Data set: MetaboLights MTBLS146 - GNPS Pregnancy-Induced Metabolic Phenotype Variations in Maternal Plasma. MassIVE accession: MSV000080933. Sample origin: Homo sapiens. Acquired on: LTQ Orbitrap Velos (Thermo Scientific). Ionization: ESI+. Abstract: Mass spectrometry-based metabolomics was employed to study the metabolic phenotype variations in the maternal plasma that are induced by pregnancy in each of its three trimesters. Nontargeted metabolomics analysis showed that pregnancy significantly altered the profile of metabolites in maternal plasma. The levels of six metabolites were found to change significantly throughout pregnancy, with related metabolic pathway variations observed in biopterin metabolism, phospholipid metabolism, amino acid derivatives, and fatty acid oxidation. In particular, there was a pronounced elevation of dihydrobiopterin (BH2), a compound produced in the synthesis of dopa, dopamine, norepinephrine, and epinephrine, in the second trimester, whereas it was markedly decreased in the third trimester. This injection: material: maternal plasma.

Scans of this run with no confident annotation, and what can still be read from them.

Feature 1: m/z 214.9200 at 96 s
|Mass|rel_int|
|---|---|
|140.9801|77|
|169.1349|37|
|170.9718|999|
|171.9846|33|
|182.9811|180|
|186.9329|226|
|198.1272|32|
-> Likely inorganic or metal-containing ion.

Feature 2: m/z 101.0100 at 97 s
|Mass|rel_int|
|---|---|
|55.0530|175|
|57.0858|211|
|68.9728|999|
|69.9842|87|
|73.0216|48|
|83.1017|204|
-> Likely inorganic or metal-containing ion. A better scan would help confirm this.

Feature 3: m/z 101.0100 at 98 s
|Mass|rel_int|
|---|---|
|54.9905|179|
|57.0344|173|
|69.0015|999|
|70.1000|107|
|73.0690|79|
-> Likely inorganic or metal-containing ion. A better scan would help confirm this.

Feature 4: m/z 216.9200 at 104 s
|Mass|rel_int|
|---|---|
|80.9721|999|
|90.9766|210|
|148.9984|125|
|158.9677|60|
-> Likely inorganic or metal-containing ion.

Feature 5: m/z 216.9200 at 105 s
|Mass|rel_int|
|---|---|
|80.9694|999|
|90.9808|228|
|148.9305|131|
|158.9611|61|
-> Likely inorganic or metal-containing ion.

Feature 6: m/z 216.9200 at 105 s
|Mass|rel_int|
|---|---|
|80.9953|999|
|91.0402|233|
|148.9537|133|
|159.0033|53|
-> Likely inorganic or metal-containing ion. A better scan would help confirm this.

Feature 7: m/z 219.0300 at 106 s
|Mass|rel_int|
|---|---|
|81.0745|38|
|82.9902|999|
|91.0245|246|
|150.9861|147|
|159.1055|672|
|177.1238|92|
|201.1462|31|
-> Likely inorganic or metal-containing ion. A better scan would help confirm this.

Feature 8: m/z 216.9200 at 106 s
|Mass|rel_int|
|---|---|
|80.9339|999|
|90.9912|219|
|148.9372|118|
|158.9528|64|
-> Likely inorganic or metal-containing ion.
